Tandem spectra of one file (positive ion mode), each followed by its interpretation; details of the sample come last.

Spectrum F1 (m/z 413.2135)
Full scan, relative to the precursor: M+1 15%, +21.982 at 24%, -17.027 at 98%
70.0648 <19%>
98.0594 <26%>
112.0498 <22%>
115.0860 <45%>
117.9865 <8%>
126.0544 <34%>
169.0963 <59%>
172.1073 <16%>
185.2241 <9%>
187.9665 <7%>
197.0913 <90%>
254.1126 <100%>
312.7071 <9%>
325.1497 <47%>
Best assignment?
Tentative composition C17H29N6O6+. Retention 5.7 min. Collision energy 35.
Peak assignments: 70.0648: C4H8N+; 98.0594: C5H8NO+; 112.0498: C4H6N3O+; 115.0860: C5H11N2O+; 126.0544: C6H8NO2+; 169.0963: C8H13N2O2+; 172.1073: C7H14N3O2+; 197.0913: C9H13N2O3+; 254.1126: C11H16N3O4+; 325.1497: C14H21N4O5+
Chance of each structure for C17H28N6O6 [M+H]+: CC(NC(=O)C(C)NC(=O)CNC(=O)C(C)NC(=O)C1CCCN1C=O)C(N)=O (in silico) 0.20; something else 0.80

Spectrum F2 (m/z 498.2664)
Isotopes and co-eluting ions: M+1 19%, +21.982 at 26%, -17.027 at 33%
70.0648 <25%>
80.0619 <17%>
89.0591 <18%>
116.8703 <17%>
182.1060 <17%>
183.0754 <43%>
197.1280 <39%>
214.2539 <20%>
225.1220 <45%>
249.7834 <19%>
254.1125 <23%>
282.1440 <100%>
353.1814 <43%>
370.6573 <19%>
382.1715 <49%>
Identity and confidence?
No confident match or formula. Retention 5.7 min. Collision energy 35.

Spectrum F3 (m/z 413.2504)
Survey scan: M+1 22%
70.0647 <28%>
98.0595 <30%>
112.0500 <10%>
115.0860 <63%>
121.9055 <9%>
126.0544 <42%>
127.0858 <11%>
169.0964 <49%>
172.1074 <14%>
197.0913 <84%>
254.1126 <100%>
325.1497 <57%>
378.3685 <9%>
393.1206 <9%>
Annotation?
No annotation. Retention 5.7 min. Collision energy 35.

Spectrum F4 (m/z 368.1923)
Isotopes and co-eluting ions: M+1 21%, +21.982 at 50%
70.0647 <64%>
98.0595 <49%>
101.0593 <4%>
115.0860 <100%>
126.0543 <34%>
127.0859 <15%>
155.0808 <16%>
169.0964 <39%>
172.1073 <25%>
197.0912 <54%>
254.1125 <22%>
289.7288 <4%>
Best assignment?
C16H26N5O5+; most likely C16H25N5O5 as [M+H]+. No structure assigned. Retention 5.7 min. Collision energy 35.
Peak assignments: 70.0647: C4H8N+; 98.0595: C5H8NO+; 101.0593: C5H9O2+; 115.0860: C5H11N2O+; 126.0543: C6H8NO2+; 127.0859: C6H11N2O+; 155.0808: C7H11N2O2+; 169.0964: C8H13N2O2+; 172.1073: C7H14N3O2+; 197.0912: C9H13N2O3+; 254.1125: C11H16N3O4+
Chance of each structure for C16H25N5O5 [M+H]+: CC(NC(=O)C1CCCN1C=O)C(=O)NCC(=O)N1CCCC1C(N)=O (in silico) 0.20; something else 0.80

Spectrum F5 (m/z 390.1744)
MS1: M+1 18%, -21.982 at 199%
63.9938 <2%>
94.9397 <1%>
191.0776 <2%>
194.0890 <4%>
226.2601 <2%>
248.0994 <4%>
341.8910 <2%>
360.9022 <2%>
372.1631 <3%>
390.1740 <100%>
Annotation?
C16H25N5NaO5+; most likely C16H25N5O5 as [M+Na]+. No structure assigned. Another ion of the same compound would help confirm this. Retention 5.7 min. Collision energy 35.
Peak assignments: 63.9938: C4O+•; 191.0776: C8H12N2NaO2+; 194.0890: C7H13N3NaO2+; 248.0994: C10H15N3NaO3+; 372.1631: C16H23N5NaO4+; 390.1740: C16H25N5NaO5+ (precursor)

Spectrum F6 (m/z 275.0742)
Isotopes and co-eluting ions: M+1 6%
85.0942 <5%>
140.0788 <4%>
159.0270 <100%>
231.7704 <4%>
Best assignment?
Tentatively Deoxyinosine, O=c1[nH]cnc2c1ncn2C1CC(O)C(CO)O1 (C10H12N4O4, [M+Na]+). Retention 5.8 min. Collision energy 35.
Peak assignments: 159.0270: C5H4N4NaO+
Chance of each structure for C10H12N4O4 [M+Na]+: Deoxyinosine, O=c1[nH]cnc2c1ncn2C1CC(O)C(CO)O1 0.53; something else 0.47

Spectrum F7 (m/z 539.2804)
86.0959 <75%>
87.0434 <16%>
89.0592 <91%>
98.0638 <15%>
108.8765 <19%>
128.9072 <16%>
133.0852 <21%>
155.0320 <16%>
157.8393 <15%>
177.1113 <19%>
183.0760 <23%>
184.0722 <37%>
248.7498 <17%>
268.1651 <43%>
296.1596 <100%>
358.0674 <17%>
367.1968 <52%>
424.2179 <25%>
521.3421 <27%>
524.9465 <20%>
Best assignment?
No confident match or formula. The spectrum may be mixed. Retention 5.8 min. Collision energy 35.

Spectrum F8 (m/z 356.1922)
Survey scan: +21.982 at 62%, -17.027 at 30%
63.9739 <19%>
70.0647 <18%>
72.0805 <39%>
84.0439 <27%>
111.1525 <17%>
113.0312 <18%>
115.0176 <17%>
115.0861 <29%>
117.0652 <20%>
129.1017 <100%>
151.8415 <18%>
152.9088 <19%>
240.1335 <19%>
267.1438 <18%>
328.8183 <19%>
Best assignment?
Tentative composition C15H26N5O5+. This scan alone may not settle the call. Retention 5.8 min. Collision energy 35.
Peak assignments: 70.0647: C4H8N+; 72.0805: C4H10N+; 84.0439: C4H6NO+; 115.0861: C5H11N2O+; 117.0652: C4H9N2O2+; 129.1017: C6H13N2O+; 240.1335: C11H18N3O3+; 267.1438: C12H19N4O3+

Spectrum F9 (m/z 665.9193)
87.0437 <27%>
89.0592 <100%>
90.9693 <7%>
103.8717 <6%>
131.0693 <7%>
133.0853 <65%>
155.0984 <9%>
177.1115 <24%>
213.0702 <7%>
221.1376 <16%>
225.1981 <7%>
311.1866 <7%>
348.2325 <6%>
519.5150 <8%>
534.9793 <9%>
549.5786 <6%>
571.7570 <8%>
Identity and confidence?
No annotation. The spectrum may be mixed. Retention 5.8 min. Collision energy 35.

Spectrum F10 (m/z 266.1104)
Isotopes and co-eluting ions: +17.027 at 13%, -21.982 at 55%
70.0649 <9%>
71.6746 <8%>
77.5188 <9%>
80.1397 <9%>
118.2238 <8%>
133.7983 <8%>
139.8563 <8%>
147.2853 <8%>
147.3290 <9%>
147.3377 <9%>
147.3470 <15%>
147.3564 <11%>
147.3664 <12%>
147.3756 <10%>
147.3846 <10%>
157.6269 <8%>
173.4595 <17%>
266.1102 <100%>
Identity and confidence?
Tentative composition C10H17N3NaO4+. Another ion of the same compound would help confirm this. Retention 5.8 min. Collision energy 35.

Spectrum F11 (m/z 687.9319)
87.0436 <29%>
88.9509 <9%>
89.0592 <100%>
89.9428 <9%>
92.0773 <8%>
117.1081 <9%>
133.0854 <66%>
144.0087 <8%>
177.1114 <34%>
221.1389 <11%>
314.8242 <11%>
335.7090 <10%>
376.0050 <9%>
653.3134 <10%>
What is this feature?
No confident match or formula. The spectrum may be mixed. Retention 5.8 min. Collision energy 35.

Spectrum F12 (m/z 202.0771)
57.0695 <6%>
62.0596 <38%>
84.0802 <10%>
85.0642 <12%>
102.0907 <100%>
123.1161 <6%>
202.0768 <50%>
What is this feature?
Not annotated. The spectrum may be mixed. Retention 5.8 min. Collision energy 35.

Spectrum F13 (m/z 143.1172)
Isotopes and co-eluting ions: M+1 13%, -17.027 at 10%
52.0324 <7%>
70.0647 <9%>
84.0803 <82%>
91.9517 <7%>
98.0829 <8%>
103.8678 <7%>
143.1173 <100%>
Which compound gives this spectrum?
C7H15N2O+; most likely C7H14N2O as [M+H]+. No structure assigned. Retention 5.8 min. Collision energy 35.
Peak assignments: 70.0647: C4H8N+; 84.0803: C5H10N+; 143.1173: C7H15N2O+ (precursor)

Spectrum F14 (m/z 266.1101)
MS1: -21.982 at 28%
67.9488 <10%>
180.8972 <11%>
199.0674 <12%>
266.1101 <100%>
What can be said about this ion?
Composition C10H17N3NaO4+; not identified further. Another ion of the same compound would help confirm this. Retention 5.9 min. Collision energy 35.

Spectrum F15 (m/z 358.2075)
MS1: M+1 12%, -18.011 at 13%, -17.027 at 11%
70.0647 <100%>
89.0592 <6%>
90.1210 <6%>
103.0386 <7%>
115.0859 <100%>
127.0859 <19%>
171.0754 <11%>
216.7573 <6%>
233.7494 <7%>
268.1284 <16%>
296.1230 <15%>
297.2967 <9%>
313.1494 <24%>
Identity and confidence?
Tentative composition C15H28N5O5+. This scan alone may not settle the call. Retention 5.9 min. Collision energy 35.
Peak assignments: 70.0647: C4H8N+; 89.0592: C4H9O2+; 103.0386: C4H7O3+; 115.0859: C5H11N2O+; 127.0859: C6H11N2O+; 171.0754: C7H11N2O3+; 268.1284: C12H18N3O4+; 313.1494: C13H21N4O5+

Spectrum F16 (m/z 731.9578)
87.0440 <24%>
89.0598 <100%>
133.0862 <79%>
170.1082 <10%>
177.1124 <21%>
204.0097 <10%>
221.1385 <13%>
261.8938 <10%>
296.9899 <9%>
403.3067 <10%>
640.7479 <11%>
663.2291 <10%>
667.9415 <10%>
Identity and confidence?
No annotation. The spectrum may be mixed. Retention 5.9 min. Collision energy 35.

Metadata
Organism or sample type: Homo sapiens
Acquired on: Obitrap ID-X Tribrid
Material: tibial bone
Time: 2-10 days (fresh, pre-placement)
Decomposition stage: Fresh
Clinical group: deceased body donor
Method: HILIC, positive ESI, metabolomics
Dataset: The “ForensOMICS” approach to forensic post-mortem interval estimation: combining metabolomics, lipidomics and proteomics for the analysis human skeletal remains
